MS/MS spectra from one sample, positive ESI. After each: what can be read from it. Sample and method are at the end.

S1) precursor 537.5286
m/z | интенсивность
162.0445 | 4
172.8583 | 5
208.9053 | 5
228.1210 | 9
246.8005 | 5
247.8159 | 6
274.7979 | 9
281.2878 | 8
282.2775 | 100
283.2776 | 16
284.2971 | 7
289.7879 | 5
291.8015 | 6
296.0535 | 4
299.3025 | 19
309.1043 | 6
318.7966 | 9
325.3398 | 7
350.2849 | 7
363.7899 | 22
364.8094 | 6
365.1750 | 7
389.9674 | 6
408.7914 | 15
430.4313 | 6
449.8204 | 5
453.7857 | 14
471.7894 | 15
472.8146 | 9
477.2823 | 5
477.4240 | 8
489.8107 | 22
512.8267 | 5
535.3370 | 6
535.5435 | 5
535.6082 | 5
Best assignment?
Tentative composition C34H69N2O2+. A better scan would help confirm this. Eluted at 9.0 min.
Possible structures for C34H68N2O2 [M+H]+ (probability): 20% N-[2-(hexadecanoylamino)ethyl]hexadecanamide, CCCCCCCCCCCCCCCC(=O)NCCNC(=O)CCCCCCCCCCCCCCC | 80% none of these

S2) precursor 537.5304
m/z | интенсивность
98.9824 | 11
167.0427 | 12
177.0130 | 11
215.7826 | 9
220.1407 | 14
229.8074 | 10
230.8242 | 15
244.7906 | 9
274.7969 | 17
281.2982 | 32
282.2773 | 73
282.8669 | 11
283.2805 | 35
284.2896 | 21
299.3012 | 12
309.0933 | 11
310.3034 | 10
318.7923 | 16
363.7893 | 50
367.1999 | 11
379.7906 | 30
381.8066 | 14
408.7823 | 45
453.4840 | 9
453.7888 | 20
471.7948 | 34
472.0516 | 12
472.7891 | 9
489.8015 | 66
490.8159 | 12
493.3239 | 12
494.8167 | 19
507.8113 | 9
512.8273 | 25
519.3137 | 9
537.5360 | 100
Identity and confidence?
Tentative composition C34H69N2O2+. A better scan would help confirm this. Eluted at 9.1 min.

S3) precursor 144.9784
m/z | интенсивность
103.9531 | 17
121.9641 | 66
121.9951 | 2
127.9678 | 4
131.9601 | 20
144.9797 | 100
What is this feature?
Likely inorganic or metal-containing ion. Eluted at 9.1 min.

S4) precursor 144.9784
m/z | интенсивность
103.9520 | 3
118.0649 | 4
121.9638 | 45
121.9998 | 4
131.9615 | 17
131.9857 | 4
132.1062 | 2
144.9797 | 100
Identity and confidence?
Likely inorganic or metal-containing ion. A better scan would help confirm this. Eluted at 9.1 min.

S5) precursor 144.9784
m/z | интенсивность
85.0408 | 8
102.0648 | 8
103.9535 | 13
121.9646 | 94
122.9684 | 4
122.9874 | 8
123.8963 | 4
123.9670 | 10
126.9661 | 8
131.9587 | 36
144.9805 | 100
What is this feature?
Likely inorganic or metal-containing ion. Eluted at 9.2 min.

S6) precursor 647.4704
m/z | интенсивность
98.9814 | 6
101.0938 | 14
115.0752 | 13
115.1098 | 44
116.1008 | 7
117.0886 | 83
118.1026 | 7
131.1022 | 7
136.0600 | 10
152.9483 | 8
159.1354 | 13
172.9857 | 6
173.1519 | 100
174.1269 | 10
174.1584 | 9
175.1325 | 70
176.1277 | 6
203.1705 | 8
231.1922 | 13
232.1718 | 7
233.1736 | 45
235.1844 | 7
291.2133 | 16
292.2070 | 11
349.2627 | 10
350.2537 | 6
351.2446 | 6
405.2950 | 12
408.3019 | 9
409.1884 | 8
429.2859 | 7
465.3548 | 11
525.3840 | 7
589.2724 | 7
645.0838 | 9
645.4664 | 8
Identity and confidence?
Low-mass fragments fit 174.1584 C8H20N3O+. Eluted at 9.2 min.

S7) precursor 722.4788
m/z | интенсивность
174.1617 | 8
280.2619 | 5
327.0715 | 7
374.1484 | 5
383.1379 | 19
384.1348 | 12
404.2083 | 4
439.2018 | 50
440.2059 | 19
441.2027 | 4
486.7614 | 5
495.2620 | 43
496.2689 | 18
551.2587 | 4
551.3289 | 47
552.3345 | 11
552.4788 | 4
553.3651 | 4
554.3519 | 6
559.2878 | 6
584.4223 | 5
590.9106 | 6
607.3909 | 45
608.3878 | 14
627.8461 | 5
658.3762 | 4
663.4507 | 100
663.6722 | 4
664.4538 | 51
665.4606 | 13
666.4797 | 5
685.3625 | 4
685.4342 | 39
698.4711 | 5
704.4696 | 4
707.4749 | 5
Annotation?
Low-mass fragments fit 174.1617 C8H20N3O+. Tentative formulas, best first: C42H64N3O7+, score 0.10. Eluted at 9.5 min.

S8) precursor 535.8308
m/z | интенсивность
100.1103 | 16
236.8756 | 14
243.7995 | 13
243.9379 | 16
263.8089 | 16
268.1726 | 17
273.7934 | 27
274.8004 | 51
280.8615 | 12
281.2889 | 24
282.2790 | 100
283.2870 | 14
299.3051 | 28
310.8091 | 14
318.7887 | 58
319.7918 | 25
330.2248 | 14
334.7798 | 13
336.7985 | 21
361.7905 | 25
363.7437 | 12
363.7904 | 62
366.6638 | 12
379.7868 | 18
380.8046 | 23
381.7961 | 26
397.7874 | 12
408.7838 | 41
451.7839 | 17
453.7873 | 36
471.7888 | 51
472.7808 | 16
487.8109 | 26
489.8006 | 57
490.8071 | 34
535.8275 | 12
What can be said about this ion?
Precursor loses CH3NO to 490.8071. Tentative composition C15H9Br2ClN3O5S+. Eluted at 9.5 min.

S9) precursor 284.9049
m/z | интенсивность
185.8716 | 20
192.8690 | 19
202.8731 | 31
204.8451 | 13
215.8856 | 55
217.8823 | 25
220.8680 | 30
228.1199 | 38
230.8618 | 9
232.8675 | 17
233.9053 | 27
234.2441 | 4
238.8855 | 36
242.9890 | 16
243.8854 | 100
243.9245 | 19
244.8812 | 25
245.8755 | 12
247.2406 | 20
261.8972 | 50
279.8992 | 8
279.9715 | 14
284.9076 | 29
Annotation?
Likely inorganic or metal-containing ion. A better scan would help confirm this. Eluted at 9.6 min.

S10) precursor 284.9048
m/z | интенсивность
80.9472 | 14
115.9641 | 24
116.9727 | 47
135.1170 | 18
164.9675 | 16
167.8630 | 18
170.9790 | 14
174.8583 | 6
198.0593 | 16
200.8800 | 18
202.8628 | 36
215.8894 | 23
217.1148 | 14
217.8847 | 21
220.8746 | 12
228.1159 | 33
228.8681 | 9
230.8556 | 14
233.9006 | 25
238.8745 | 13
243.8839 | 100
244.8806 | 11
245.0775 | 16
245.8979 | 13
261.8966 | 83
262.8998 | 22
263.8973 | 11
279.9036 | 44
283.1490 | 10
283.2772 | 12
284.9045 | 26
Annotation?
Likely inorganic or metal-containing ion. A better scan would help confirm this. Eluted at 9.7 min.

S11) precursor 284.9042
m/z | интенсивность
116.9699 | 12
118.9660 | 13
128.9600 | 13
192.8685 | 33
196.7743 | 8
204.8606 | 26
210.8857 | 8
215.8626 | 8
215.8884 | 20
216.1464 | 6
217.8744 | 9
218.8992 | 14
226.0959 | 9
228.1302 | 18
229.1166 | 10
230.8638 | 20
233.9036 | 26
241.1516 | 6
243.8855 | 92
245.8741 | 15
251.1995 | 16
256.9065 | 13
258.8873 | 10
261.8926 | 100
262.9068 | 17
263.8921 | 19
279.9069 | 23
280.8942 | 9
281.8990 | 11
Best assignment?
Likely inorganic or metal-containing ion. A better scan would help confirm this. Eluted at 9.7 min.

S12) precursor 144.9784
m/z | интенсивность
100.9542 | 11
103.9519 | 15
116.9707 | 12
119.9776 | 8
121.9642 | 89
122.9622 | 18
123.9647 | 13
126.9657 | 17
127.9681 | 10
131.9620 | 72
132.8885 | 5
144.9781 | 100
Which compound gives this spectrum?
Likely inorganic or metal-containing ion. Eluted at 9.7 min.

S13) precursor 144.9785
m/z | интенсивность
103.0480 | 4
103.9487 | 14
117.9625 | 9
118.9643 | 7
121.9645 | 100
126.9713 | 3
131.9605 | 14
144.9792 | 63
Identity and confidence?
Likely inorganic or metal-containing ion. A better scan would help confirm this. Eluted at 9.7 min.

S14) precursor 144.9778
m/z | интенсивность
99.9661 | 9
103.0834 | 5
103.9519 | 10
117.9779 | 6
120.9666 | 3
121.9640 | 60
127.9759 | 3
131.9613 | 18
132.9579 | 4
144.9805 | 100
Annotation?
Likely inorganic or metal-containing ion. Eluted at 9.8 min.

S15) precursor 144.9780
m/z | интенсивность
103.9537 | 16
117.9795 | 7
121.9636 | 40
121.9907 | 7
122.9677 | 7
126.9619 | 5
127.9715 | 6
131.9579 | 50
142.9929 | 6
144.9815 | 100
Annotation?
Likely inorganic or metal-containing ion. Eluted at 9.8 min.

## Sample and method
Organism or sample type: Homo sapiens
Instrument: maXis
Preparation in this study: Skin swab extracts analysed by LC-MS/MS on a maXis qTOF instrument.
Material: skin swab extract
Title: skin swabs
